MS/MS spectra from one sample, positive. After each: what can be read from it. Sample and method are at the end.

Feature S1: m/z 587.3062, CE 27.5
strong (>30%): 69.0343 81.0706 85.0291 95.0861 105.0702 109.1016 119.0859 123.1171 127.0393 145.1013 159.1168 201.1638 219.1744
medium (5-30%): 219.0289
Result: Likely formula C29H46O12 ([M+H]+, ion C29H47O12+).
Assigned peaks: 69.0343 C4H5O+; 81.0706 C6H9+; 85.0291 C4H5O2+; 95.0861 C7H11+; 105.0702 C8H9+; 109.1016 C8H13+; 119.0859 C9H11+; 123.1171 C9H15+; 127.0393 C6H7O3+; 145.1013 C11H13+; 159.1168 C12H15+; 201.1638 C15H21+; 219.0289 C11H7O5+; 219.1744 C15H23O+

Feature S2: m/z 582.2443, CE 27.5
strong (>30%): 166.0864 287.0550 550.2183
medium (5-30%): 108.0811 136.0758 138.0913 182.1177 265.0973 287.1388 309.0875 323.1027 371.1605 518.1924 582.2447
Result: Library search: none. Ranked ion formulas (unconfirmed): C30H36N3O9+ 0.21. Precursor loses CH4O to 550.2183. By mass alone: 166.0864 C9H12NO2+, 138.0913 C8H12NO+, 136.0758 C8H10NO+, 108.0811 C7H10N+.

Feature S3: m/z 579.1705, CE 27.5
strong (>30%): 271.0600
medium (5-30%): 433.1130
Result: Tentatively Rhoifolin, CC1OC(OC2C(Oc3cc(O)c4c(=O)cc(-c5ccc(O)cc5)oc4c3)OC(CO)C(O)C2O)C(O)C(O)C1O or a related isomer (C27H30O14, [M+H]+). Likely class: Flavonoids.
Assigned peaks: 271.0600 C15H11O5+; 433.1130 C21H21O10+

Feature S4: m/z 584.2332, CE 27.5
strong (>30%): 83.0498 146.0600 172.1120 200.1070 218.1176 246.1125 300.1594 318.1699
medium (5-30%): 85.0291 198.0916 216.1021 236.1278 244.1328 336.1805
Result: Ion formula probably C27H38NO13+.
Assigned peaks: 83.0498 C5H7O+; 85.0291 C4H5O2+; 172.1120 C12H14N+; 198.0916 C13H12NO+; 200.1070 C13H14NO+; 216.1021 C13H14NO2+; 218.1176 C13H16NO2+; 236.1278 C13H18NO3+; 244.1328 C15H18NO2+; 246.1125 C14H16NO3+; 300.1594 C18H22NO3+; 318.1699 C18H24NO4+; 336.1805 C18H26NO5+

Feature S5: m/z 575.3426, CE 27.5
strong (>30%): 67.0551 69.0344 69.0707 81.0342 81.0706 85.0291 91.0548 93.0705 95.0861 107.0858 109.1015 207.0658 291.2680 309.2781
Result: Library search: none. No confident formula. By mass alone: 109.1015 C8H13+, 107.0858 C8H11+, 95.0861 C7H11+, 93.0705 C7H9+, 91.0548 C7H7+. Commonly read as 91.0548 (benzyl or tropylium), though other structures fit.

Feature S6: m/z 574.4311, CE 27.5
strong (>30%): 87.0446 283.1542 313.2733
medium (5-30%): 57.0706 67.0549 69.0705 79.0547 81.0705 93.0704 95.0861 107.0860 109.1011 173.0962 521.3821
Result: Ion formula probably C31H60NO8+.
Assigned peaks: 57.0706 C4H9+; 67.0549 C5H7+; 69.0705 C5H9+; 79.0547 C6H7+; 81.0705 C6H9+; 87.0446 C4H7O2+; 93.0704 C7H9+; 95.0861 C7H11+; 107.0860 C8H11+; 109.1011 C8H13+; 173.0962 C12H13O+; 283.1542 C15H23O5+; 313.2733 C19H37O3+

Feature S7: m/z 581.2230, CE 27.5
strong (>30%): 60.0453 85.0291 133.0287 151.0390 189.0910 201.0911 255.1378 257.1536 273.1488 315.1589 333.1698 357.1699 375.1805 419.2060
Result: Ion formula probably C28H37O13+.
Assigned peaks: 85.0291 C4H5O2+; 133.0287 C8H5O2+; 151.0390 C8H7O3+; 189.0910 C12H13O2+; 201.0911 C13H13O2+; 255.1378 C17H19O2+; 257.1536 C17H21O2+; 273.1488 C17H21O3+; 315.1589 C19H23O4+; 333.1698 C19H25O5+; 357.1699 C21H25O5+; 375.1805 C21H27O6+; 419.2060 C23H31O7+

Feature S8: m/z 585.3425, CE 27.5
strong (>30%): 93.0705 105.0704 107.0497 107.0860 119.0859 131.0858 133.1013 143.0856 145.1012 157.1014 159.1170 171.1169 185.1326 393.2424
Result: Ion formula probably C34H49O8+.
Assigned peaks: 93.0705 C7H9+; 105.0704 C8H9+; 107.0497 C7H7O+; 107.0860 C8H11+; 119.0859 C9H11+; 131.0858 C10H11+; 133.1013 C10H13+; 143.0856 C11H11+; 145.1012 C11H13+; 157.1014 C12H13+; 159.1170 C12H15+; 171.1169 C13H15+; 185.1326 C14H17+; 393.2424 C26H33O3+

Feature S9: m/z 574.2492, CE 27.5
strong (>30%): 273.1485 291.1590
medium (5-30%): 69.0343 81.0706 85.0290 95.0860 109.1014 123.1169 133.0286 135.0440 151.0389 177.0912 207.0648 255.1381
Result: Ion formula probably C26H40NO13+.
Assigned peaks: 69.0343 C4H5O+; 81.0706 C6H9+; 85.0290 C4H5O2+; 95.0860 C7H11+; 109.1014 C8H13+; 123.1169 C9H15+; 133.0286 C8H5O2+; 135.0440 C8H7O2+; 151.0389 C8H7O3+; 177.0912 C11H13O2+; 207.0648 C11H11O4+; 255.1381 C17H19O2+; 273.1485 C17H21O3+; 291.1590 C17H23O4+

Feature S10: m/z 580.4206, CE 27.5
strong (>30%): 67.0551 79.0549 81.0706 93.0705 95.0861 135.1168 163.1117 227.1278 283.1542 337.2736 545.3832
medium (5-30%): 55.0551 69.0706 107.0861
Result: Ion formula probably C33H58NO7+.
Assigned peaks: 55.0551 C4H7+; 67.0551 C5H7+; 69.0706 C5H9+; 79.0549 C6H7+; 81.0706 C6H9+; 93.0705 C7H9+; 95.0861 C7H11+; 107.0861 C8H11+; 135.1168 C10H15+; 163.1117 C11H15O+; 227.1278 C12H19O4+; 283.1542 C15H23O5+; 337.2736 C21H37O3+; 545.3832 C33H53O6+ loss of H2O + NH3

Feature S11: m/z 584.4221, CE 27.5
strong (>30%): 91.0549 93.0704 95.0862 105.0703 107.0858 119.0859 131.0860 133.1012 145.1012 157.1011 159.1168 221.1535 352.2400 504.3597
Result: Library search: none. No confident formula. By mass alone: 159.1168 C12H15+, 157.1011 C12H13+, 145.1012 C11H13+, 133.1012 C10H13+, 131.0860 C10H11+, 119.0859 C9H11+, 107.0858 C8H11+, 105.0703 C8H9+, 93.0704 C7H9+.

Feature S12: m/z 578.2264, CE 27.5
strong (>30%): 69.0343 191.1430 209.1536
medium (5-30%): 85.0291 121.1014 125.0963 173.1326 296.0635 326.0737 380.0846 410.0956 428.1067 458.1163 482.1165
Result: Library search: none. No confident formula. By mass alone: 173.1326 C13H17+, 125.0963 C8H13O+, 121.1014 C9H13+.

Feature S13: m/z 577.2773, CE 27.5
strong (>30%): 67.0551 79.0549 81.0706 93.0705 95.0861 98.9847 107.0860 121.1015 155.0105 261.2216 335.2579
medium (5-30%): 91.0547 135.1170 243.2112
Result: Ion formula probably C27H46O11P+.
Assigned peaks: 67.0551 C5H7+; 79.0549 C6H7+; 81.0706 C6H9+; 91.0547 C7H7+; 93.0705 C7H9+; 95.0861 C7H11+; 98.9847 H4O4P+; 107.0860 C8H11+; 121.1015 C9H13+; 135.1170 C10H15+; 155.0105 C3H8O5P+; 243.2112 C18H27+; 261.2216 C18H29O+; 335.2579 C21H35O3+

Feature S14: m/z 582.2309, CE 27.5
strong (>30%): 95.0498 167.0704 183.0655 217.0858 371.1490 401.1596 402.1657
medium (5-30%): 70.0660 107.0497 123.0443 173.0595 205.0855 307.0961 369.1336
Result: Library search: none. Ranked ion formulas (unconfirmed): C24H41NO13P+ 0.34; C29H37NNaO10+ 0.26. By mass alone: 167.0704 C9H11O3+, 123.0443 C7H7O2+, 107.0497 C7H7O+.

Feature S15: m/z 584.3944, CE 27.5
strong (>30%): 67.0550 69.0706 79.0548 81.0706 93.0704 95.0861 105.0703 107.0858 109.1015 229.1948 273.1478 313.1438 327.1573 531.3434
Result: Ion formula probably C35H54NO6+.
Assigned peaks: 67.0550 C5H7+; 69.0706 C5H9+; 79.0548 C6H7+; 81.0706 C6H9+; 93.0704 C7H9+; 95.0861 C7H11+; 105.0703 C8H9+; 107.0858 C8H11+; 109.1015 C8H13+; 229.1948 C17H25+; 313.1438 C19H21O4+

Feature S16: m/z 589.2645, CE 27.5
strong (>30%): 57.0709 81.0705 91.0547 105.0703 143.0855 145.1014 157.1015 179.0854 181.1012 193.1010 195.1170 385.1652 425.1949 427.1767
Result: Ion formula probably C31H41O11+.
Assigned peaks: 57.0709 C4H9+; 81.0705 C6H9+; 91.0547 C7H7+; 105.0703 C8H9+; 143.0855 C11H11+; 145.1014 C11H13+; 157.1015 C12H13+; 179.0854 C14H11+; 181.1012 C14H13+; 193.1010 C15H13+; 195.1170 C15H15+; 385.1652 C22H25O6+; 427.1767 C24H27O7+

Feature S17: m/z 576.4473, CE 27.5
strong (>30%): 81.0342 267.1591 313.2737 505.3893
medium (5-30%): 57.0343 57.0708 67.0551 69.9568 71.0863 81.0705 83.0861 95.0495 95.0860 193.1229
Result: Ion formula probably C31H62NO8+.
Assigned peaks: 57.0343 C3H5O+; 57.0708 C4H9+; 67.0551 C5H7+; 71.0863 C5H11+; 81.0342 C5H5O+; 81.0705 C6H9+; 83.0861 C6H11+; 95.0495 C6H7O+; 95.0860 C7H11+; 193.1229 C12H17O2+; 267.1591 C15H23O4+; 313.2737 C19H37O3+; 505.3893 C31H53O5+ loss of H9NO3

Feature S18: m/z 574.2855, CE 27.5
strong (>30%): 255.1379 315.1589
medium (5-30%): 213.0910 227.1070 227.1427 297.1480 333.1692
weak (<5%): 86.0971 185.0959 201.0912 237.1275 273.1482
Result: Ion formula probably C27H44NO12+.
Assigned peaks: 185.0959 C13H13O+; 201.0912 C13H13O2+; 213.0910 C14H13O2+; 227.1070 C15H15O2+; 227.1427 C16H19O+; 237.1275 C17H17O+; 255.1379 C17H19O2+; 273.1482 C17H21O3+; 297.1480 C19H21O3+; 315.1589 C19H23O4+; 333.1692 C19H25O5+

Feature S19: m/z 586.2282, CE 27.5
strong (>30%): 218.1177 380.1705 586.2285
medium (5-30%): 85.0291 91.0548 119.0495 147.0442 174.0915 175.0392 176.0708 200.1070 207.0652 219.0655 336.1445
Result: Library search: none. Ranked ion formulas (unconfirmed): C30H36NO11+ 0.82. Assuming C30H36NO11+: peaks explained: 380.1705 C19H26NO7+, 336.1445 C17H22NO6+, 219.0655 C12H11O4+, 218.1177 C13H16NO2+, 207.0652 C11H11O4+, 200.1070 C13H14NO+, 176.0708 C10H10NO2+, 175.0392 C10H7O3+, 174.0915 C11H12NO+, 147.0442 C9H7O2+, 119.0495 C8H7O+, 91.0548 C7H7+, 85.0291 C4H5O2+.

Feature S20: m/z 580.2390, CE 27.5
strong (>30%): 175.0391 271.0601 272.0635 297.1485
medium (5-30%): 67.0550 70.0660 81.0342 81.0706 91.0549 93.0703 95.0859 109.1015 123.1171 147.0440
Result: Ion formula probably C28H38NO12+.
Assigned peaks: 67.0550 C5H7+; 70.0660 C4H8N+; 81.0342 C5H5O+; 81.0706 C6H9+; 91.0549 C7H7+; 93.0703 C7H9+; 95.0859 C7H11+; 109.1015 C8H13+; 123.1171 C9H15+; 147.0440 C9H7O2+; 175.0391 C10H7O3+; 271.0601 C15H11O5+; 297.1485 C19H21O3+

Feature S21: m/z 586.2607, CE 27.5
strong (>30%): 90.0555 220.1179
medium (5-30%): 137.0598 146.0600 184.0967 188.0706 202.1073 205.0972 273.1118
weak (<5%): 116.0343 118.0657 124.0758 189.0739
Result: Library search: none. Ranked ion formulas (unconfirmed): C26H40N3O12+ 0.11. By mass alone: 90.0555 C3H8NO2+.

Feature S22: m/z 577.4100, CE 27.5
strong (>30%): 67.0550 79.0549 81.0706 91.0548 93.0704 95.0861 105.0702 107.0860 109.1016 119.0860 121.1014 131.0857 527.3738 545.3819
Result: Likely formula C34H56O7 ([M+H]+, ion C34H57O7+).
Assigned peaks: 67.0550 C5H7+; 79.0549 C6H7+; 81.0706 C6H9+; 91.0548 C7H7+; 93.0704 C7H9+; 95.0861 C7H11+; 105.0702 C8H9+; 107.0860 C8H11+; 109.1016 C8H13+; 119.0860 C9H11+; 121.1014 C9H13+; 131.0857 C10H11+; 527.3738 C33H51O5+ loss of CH6O2

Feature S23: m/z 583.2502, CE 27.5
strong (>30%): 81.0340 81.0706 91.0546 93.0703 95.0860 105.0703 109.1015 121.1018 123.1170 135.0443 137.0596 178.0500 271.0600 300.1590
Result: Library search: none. Ranked ion formulas (unconfirmed): C27H39N2O12+ 0.10. By mass alone: 123.1170 C9H15+, 109.1015 C8H13+, 105.0703 C8H9+, 95.0860 C7H11+, 93.0703 C7H9+, 91.0546 C7H7+, 81.0340 C5H5O+. Commonly read as 91.0546 (benzyl or tropylium), though other structures fit.

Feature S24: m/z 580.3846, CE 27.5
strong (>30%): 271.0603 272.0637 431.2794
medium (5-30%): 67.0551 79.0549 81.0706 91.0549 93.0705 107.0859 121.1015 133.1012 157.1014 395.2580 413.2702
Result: Ion formula probably C32H54NO8+.
Assigned peaks: 67.0551 C5H7+; 79.0549 C6H7+; 81.0706 C6H9+; 91.0549 C7H7+; 93.0705 C7H9+; 107.0859 C8H11+; 121.1015 C9H13+; 133.1012 C10H13+; 157.1014 C12H13+; 271.0603 C15H11O5+; 431.2794 C26H39O5+

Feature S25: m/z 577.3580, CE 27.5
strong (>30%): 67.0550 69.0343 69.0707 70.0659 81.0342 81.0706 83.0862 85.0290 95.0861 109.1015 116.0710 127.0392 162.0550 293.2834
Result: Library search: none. No confident formula. By mass alone: 127.0392 C6H7O3+, 116.0710 C5H10NO2+, 109.1015 C8H13+, 95.0861 C7H11+.

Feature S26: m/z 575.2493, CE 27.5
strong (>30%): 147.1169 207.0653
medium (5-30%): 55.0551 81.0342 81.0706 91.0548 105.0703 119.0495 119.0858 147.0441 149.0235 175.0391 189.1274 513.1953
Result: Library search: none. Ranked ion formulas (unconfirmed): C30H39O11+ 0.44. By mass alone: 147.1169 C11H15+, 119.0858 C9H11+, 105.0703 C8H9+, 91.0548 C7H7+. Commonly read as 91.0548 (benzyl or tropylium), though other structures fit.

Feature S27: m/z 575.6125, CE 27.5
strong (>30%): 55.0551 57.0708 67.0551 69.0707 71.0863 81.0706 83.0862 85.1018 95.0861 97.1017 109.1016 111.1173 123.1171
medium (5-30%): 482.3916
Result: Ion formula probably C40H79O+.
Assigned peaks: 55.0551 C4H7+; 57.0708 C4H9+; 67.0551 C5H7+; 69.0707 C5H9+; 71.0863 C5H11+; 81.0706 C6H9+; 83.0862 C6H11+; 85.1018 C6H13+; 95.0861 C7H11+; 97.1017 C7H13+; 109.1016 C8H13+; 111.1173 C8H15+; 123.1171 C9H15+

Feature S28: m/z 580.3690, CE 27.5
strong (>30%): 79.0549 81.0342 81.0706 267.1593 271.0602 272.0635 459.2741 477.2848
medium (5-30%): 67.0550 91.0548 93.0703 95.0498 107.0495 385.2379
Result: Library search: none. No confident formula. By mass alone: 107.0495 C7H7O+, 93.0703 C7H9+, 91.0548 C7H7+. Commonly read as 91.0548 (benzyl or tropylium), though other structures fit.

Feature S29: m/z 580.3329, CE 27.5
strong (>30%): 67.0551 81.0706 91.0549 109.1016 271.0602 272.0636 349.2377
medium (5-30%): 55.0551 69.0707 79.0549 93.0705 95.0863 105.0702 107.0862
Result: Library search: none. No confident formula. By mass alone: 109.1016 C8H13+, 105.0702 C8H9+.

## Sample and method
Species named by the depositors: Citrus trifoliata
Mass spectrometer: Q Exactive
Project: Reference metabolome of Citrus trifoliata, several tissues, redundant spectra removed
